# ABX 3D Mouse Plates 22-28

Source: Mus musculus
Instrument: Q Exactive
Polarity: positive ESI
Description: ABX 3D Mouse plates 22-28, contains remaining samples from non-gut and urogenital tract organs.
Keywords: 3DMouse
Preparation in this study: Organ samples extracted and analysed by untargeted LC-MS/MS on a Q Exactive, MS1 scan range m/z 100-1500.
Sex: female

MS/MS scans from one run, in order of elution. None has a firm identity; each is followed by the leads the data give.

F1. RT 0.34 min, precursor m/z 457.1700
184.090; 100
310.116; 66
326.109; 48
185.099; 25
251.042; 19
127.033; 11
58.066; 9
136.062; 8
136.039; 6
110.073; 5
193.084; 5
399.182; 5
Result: Small ions: 136.062 C5H6N5+, 136.039 C7H6NO2+, 58.066 C3H8N+.

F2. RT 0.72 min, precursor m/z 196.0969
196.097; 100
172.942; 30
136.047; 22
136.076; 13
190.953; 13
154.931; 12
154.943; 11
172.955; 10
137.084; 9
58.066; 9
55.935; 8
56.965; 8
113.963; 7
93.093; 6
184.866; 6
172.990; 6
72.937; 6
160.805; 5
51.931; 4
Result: Ion formula C10H14NO3+; adduct and structure open. A better scan would help confirm this.

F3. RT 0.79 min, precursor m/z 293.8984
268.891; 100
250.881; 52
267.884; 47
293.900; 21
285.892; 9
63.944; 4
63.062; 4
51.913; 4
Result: Reads as inorganic or metal-containing ion.
